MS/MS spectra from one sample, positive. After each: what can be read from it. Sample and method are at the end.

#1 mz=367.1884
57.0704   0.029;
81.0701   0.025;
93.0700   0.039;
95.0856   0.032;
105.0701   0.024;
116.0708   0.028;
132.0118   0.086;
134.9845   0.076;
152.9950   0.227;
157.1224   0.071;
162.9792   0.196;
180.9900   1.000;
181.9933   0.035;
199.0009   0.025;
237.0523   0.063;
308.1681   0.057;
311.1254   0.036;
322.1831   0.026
Ion formula probably C18H32KO5+. Another ion of the same compound would help confirm this. Elutes at 4.2 min.
Assigned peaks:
237.0523 C10H14KO4+
180.9900 C6H6KO4+
162.9792 C6H4KO3+
157.1224 C9H17O2+
152.9950 C5H6KO3+
134.9845 C5H4KO2+

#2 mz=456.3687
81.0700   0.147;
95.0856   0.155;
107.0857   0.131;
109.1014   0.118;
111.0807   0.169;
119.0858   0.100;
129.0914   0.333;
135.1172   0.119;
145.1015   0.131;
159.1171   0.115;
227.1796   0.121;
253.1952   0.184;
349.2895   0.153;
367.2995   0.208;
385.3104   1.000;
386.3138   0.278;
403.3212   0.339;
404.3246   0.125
[M+NH4]+ of C26H46O5; a weak lead is CC(O)C(O)CCC(C)C1CCC2C3C(O)CC4CC(O)CCC4(C)C3CC(O)C12C or something close to it. Class: Steroids and steroid derivatives. Elutes at 4.2 min.
Assigned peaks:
403.3212 C26H43O3+ (loss of 2 H2O + NH3)
385.3104 C26H41O2+ (loss of H9NO3)
367.2995 C26H39O+ (loss of H11NO4)
227.1796 C17H23+
159.1171 C12H15+
145.1015 C11H13+
135.1172 C10H15+
129.0914 C7H13O2+
119.0858 C9H11+
111.0807 C7H11O+
109.1014 C8H13+
107.0857 C8H11+
95.0856 C7H11+
81.0700 C6H9+
Chance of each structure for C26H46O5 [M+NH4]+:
CC(O)C(O)CCC(C)C1CCC2C3C(O)CC4CC(O)CCC4(C)C3CC(O)C12C 22%
CC(CCC(O)CCO)C1CCC2C3C(O)CC4CC(O)CCC4(C)C3CC(O)C12C 13%
not listed 65%

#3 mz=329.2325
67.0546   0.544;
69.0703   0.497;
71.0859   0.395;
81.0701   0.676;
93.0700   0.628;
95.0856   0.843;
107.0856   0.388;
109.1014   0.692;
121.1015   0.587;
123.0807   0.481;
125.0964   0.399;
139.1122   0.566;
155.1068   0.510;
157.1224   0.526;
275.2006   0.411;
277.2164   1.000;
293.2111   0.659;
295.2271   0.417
Ion formula C18H33O5+; adduct and structure open. Elutes at 4.2 min.
Assigned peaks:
293.2111 C18H29O3+ (loss of 2 H2O)
275.2006 C18H27O2+ (loss of 3 H2O)
157.1224 C9H17O2+
155.1068 C9H15O2+
139.1122 C9H15O+
125.0964 C8H13O+
123.0807 C8H11O+
121.1015 C9H13+
109.1014 C8H13+
107.0856 C8H11+
95.0856 C7H11+
93.0700 C7H9+
81.0701 C6H9+
71.0859 C5H11+
69.0703 C5H9+
67.0546 C5H7+

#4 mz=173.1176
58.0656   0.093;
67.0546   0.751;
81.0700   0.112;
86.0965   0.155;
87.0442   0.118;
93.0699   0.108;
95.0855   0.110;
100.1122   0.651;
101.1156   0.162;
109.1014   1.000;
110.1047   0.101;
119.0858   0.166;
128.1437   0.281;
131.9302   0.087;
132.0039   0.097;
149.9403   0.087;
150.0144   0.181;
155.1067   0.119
Neutral losses: H2O to 155.1067, 3 H2O to 119.0858, CH2O2 + H2O to 109.1014. Low-mass fragments fit 155.1067 C9H15O2+, 109.1014 C8H13+, 100.1122 C6H14N+, 95.0855 C7H11+, 87.0442 C4H7O2+, 81.0700 C6H9+, 67.0546 C5H7+. No confident formula. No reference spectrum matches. Elutes at 4.2 min.

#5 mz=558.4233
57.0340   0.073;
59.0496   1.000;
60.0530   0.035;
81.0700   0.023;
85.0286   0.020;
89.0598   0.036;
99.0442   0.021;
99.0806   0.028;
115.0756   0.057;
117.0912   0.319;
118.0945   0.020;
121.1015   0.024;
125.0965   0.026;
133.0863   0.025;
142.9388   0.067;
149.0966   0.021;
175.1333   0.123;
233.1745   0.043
[M+NH4]+ of C27H56O10, probably PPG (9), CC(O)COC(C)COC(C)COC(C)COC(C)COC(C)COC(C)COC(C)COC(C)CO. Elutes at 4.2 min.
Assigned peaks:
233.1745 C12H25O4+
175.1333 C9H19O3+
117.0912 C6H13O2+
115.0756 C6H11O2+
59.0496 C3H7O+
57.0340 C3H5O+
Chance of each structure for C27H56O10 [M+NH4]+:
PPG (9), CC(O)COC(C)COC(C)COC(C)COC(C)COC(C)COC(C)COC(C)COC(C)CO 89%
not listed 11%

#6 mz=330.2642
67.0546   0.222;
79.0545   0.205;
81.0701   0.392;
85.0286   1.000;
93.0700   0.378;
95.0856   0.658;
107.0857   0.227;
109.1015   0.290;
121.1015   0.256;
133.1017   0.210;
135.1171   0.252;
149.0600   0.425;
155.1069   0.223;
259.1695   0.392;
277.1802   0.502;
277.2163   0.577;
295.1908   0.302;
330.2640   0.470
Ion C18H36NO4+, likely [M+NH4]+ of C18H32O4; structure open. Elutes at 4.2 min.
Assigned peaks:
330.2640 C18H36NO4+ precursor
277.2163 C18H29O2+ (loss of 2 H2O + NH3)
155.1069 C9H15O2+
149.0600 C9H9O2+
135.1171 C10H15+
133.1017 C10H13+
121.1015 C9H13+
109.1015 C8H13+
107.0857 C8H11+
95.0856 C7H11+
93.0700 C7H9+
85.0286 C4H5O2+
81.0701 C6H9+
79.0545 C6H7+
67.0546 C5H7+

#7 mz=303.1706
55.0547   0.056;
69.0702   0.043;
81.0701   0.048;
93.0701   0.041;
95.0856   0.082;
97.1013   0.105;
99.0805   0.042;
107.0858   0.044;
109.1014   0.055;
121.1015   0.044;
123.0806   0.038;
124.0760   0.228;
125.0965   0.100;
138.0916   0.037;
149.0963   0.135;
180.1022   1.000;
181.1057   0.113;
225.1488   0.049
Ion formula probably C17H23N2O3+. Elutes at 4.2 min.
Assigned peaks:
225.1488 C13H21O3+ (loss of C4H2N2)
180.1022 C10H14NO2+
149.0963 C10H13O+
125.0965 C8H13O+
124.0760 C7H10NO+
121.1015 C9H13+
109.1014 C8H13+
107.0858 C8H11+
99.0805 C6H11O+
97.1013 C7H13+
95.0856 C7H11+
93.0701 C7H9+
81.0701 C6H9+
69.0702 C5H9+
55.0547 C4H7+

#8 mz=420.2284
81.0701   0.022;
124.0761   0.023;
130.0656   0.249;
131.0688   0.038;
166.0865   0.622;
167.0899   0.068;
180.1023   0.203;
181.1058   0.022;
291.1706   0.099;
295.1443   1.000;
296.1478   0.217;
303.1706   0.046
Ion formula probably C25H30N3O3+. Elutes at 4.2 min.
Assigned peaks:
303.1706 C17H23N2O3+
295.1443 C18H19N2O2+
291.1706 C16H23N2O3+
180.1023 C10H14NO2+
166.0865 C9H12NO2+
130.0656 C9H8N+

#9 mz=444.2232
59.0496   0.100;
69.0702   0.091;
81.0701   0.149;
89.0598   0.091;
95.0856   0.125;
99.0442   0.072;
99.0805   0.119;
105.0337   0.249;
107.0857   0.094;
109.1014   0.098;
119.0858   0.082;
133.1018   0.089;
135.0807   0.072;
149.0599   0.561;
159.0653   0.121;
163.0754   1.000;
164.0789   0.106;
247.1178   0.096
Ion C21H34NO9+, likely [M+NH4]+ of C21H30O9; structure open. Elutes at 4.2 min.
Assigned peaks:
247.1178 C11H19O6+
163.0754 C10H11O2+
159.0653 C7H11O4+
149.0599 C9H9O2+
135.0807 C9H11O+
133.1018 C10H13+
119.0858 C9H11+
109.1014 C8H13+
107.0857 C8H11+
105.0337 C7H5O+
99.0805 C6H11O+
99.0442 C5H7O2+
95.0856 C7H11+
89.0598 C4H9O2+
81.0701 C6H9+
69.0702 C5H9+
59.0496 C3H7O+

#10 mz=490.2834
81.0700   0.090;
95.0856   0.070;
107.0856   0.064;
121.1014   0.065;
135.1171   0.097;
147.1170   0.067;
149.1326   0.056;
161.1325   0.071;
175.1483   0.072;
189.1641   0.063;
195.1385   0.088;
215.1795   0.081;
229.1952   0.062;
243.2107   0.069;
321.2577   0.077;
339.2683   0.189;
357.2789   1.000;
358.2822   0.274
Ion formula C24H44NO7S+; adduct and structure open. Elutes at 4.2 min.

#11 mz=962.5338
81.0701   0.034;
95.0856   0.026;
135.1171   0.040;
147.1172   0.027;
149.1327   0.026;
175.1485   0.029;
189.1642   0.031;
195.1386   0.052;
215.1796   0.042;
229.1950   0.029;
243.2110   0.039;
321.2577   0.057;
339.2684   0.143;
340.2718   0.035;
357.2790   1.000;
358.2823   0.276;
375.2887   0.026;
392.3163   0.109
Likely CC(CCC(=O)O)C1CCC2C3CCC4CC(OS(=O)(=O)O)CCC4(C)C3CC(O)C12C or a close isomer (C24H40O7S, [2M+NH4]+). Class: Steroids and steroid derivatives. Another ion of the same compound would help confirm this. Elutes at 4.3 min.
Assigned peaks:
392.3163 C24H42NO3+
357.2790 C24H37O2+
339.2684 C24H35O+
321.2577 C24H33+
215.1796 C16H23+
195.1386 C12H19O2+
135.1171 C10H15+

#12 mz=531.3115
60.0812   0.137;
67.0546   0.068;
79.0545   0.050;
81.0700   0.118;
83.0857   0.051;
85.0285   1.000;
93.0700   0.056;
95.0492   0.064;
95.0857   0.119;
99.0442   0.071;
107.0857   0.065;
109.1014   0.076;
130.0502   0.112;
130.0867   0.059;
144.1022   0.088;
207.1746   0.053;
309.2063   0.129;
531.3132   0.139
Ion formula probably C26H47N2O7S+. Another ion of the same compound would help confirm this. Elutes at 4.3 min.
Assigned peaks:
531.3132 C26H47N2O7S+ precursor
309.2063 C18H29O4+
207.1746 C14H23O+
144.1022 C7H14NO2+
130.0867 C6H12NO2+
130.0502 C5H8NO3+
109.1014 C8H13+
107.0857 C8H11+
99.0442 C5H7O2+
95.0857 C7H11+
95.0492 C6H7O+
93.0700 C7H9+
85.0285 C4H5O2+
83.0857 C6H11+
81.0700 C6H9+
79.0545 C6H7+
67.0546 C5H7+
60.0812 C3H10N+

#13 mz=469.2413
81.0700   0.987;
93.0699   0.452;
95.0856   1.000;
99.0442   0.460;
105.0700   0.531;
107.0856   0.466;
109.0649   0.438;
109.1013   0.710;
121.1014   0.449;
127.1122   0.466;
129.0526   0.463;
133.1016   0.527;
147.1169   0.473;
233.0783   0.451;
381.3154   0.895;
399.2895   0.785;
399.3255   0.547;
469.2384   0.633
Ion C22H38NaO9+, likely [M+Na]+ of C22H38O9; structure open. This scan alone may not settle the call. Elutes at 4.3 min.
Assigned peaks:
469.2384 C22H38NaO9+ precursor
233.0783 C11H14NaO4+
147.1169 C11H15+
133.1016 C10H13+
129.0526 C4H10NaO3+
127.1122 C8H15O+
121.1014 C9H13+
109.1013 C8H13+
109.0649 C7H9O+
107.0856 C8H11+
105.0700 C8H9+
99.0442 C5H7O2+
95.0856 C7H11+
93.0699 C7H9+
81.0700 C6H9+

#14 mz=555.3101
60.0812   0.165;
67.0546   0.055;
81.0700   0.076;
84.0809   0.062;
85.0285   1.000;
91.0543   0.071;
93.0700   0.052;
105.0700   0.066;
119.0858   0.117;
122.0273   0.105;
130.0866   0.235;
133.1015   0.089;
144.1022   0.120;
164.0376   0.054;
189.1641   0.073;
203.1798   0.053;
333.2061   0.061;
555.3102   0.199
Ranked ion formulas (unconfirmed): C28H47N2O7S+ (97% of fragment height). Under C28H47N2O7S+: main product ions: 333.2061 C20H29O4+, 203.1798 C15H23+, 189.1641 C14H21+, 164.0376 C5H10NO3S+, 144.1022 C7H14NO2+, 133.1015 C10H13+, 130.0866 C6H12NO2+, 122.0273 C3H8NO2S+, 119.0858 C9H11+, 105.0700 C8H9+, 93.0700 C7H9+, 91.0543 C7H7+, 85.0285 C4H5O2+, 84.0809 C5H10N+, 81.0700 C6H9+, 67.0546 C5H7+, 60.0812 C3H10N+. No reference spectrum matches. Elutes at 4.3 min.

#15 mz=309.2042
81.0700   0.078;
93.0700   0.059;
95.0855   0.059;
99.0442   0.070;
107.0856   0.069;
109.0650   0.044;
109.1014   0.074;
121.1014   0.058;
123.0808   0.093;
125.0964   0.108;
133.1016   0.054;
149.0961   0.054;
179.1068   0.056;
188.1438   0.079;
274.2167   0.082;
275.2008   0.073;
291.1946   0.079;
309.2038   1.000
Neutral losses: H2O to 291.1946. Low-mass fragments fit 149.0961 C10H13O+, 125.0964 C8H13O+, 109.1014 C8H13+, 109.0650 C7H9O+, 107.0856 C8H11+, 99.0442 C5H7O2+, 95.0855 C7H11+, 93.0700 C7H9+, 81.0700 C6H9+. No confident formula. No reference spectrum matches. Elutes at 4.3 min.

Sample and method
Sample origin: Homo sapiens
Instrument: Q Exactive
Study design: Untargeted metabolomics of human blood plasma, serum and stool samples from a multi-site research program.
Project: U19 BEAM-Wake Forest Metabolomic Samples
